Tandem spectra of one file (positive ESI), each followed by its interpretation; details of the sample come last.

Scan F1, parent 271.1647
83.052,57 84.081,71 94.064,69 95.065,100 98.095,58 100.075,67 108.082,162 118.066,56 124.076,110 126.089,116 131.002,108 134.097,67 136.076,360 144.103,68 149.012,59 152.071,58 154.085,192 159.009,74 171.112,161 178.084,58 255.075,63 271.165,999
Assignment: C13H23N2O4+; most likely C13H22N2O4 as [M+H]+. No structure assigned. This scan alone may not settle the call. Confidence 0.71. tR 2.4 min.
Peak assignments: 84.081 C5H10N+; 100.075 C5H10NO+; 108.082 C7H10N+; 118.066 C8H8N+; 124.076 C7H10NO+; 134.097 C9H12N+; 136.076 C8H10NO+; 144.103 C7H14NO2+; 152.071 C8H10NO2+; 171.112 C8H15N2O2+; 271.165 C13H23N2O4+ precursor

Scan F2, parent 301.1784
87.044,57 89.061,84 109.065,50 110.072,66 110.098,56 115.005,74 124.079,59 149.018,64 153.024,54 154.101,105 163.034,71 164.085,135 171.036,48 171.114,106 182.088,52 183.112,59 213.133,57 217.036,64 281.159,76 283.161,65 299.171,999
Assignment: Fragments with one fitting formula: 110.098 C7H12N+, 89.061 C4H9O2+, 87.044 C4H7O2+. No formula scored well. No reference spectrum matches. tR 2.5 min.

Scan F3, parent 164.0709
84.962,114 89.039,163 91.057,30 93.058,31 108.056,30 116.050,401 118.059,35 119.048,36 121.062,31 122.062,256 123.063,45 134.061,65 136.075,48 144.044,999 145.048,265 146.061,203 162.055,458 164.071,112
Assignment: C9H10NO2+; most likely C9H9NO2 as [M+H]+. No structure assigned. tR 1.4 min.

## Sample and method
Organism or sample type: Rhinoceros unicornis
MS platform: maXis
Study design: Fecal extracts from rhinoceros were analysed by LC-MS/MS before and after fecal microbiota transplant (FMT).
Preparation in this study: Fecal samples extracted with standard methanol extraction; Bruker maXis Impact QTOF, C18 reversed-phase UHPLC, positive polarity LC-MS/MS.
Extract: methanol
Material: feces
Method: maXis C18 UHPLC positive
Title: SD Zoo - Rhino FMT - Maxis
Tags: Rhino, fecal
